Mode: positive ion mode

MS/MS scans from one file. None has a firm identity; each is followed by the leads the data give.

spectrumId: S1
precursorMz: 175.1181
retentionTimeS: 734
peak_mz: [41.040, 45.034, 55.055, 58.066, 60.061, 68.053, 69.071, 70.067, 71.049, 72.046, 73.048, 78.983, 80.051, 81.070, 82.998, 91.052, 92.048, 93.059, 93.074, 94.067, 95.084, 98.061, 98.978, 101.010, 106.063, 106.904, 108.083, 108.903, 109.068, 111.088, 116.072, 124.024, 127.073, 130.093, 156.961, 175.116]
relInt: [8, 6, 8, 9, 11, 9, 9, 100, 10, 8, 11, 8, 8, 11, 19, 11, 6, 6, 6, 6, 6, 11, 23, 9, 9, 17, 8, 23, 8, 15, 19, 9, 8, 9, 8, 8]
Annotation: Tentatively Arginine, NC(N)=NCCCC(N)C(=O)O (C6H14N4O2, [M+H]+). (p = 0.56).
Chance of each structure for C6H14N4O2 [M+H]+: Arginine, NC(N)=NCCCC(N)C(=O)O 56% | something else 44%
Fragment ions: m/z 116.072 C5H10NO2+ | m/z 98.061 C5H8NO+ | m/z 91.052 C2H7N2O2+ | m/z 80.051 C5H6N+ | m/z 72.046 C3H6NO+ | m/z 71.049 C4H7O+ | m/z 70.067 C4H8N+ | m/z 58.066 C3H8N+ | m/z 55.055 C4H7+ | m/z 45.034 C2H5O+ | m/z 41.040 C3H5+

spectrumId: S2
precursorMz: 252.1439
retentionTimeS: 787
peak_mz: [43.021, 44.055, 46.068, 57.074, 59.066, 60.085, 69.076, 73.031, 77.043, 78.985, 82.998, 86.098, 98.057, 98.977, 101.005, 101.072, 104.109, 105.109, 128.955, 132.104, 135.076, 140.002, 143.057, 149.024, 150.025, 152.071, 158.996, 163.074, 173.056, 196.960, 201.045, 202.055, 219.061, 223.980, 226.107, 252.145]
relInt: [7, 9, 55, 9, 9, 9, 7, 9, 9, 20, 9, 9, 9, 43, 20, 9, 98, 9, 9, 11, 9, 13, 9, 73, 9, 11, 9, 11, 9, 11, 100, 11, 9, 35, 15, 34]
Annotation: Low-mass fragments fit 101.072 C4H9N2O+, 86.098 C5H12N+.

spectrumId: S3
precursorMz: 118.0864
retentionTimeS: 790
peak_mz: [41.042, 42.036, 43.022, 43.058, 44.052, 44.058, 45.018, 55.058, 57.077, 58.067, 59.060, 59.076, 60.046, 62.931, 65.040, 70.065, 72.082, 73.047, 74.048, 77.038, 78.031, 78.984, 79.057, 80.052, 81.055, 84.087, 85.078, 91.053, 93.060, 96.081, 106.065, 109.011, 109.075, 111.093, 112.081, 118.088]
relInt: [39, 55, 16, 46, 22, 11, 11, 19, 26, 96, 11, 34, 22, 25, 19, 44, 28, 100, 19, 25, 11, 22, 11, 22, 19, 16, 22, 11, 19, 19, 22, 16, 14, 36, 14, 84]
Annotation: Best ion formula, uncertain: C5H12NO2+. Much of the strong signal is not assigned to this ion.

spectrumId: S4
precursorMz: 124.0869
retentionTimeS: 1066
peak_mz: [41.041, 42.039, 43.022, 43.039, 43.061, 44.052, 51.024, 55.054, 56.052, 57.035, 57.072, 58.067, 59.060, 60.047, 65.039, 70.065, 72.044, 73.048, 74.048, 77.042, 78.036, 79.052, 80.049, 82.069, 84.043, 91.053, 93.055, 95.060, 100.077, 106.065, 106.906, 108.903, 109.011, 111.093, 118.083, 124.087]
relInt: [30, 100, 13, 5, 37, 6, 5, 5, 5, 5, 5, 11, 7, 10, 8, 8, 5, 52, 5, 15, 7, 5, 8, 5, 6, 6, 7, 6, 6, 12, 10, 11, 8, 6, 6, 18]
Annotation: Best ion formula, uncertain: C6H10N3+. The call may need more than this one scan. Much of the strong signal is not assigned to this ion.
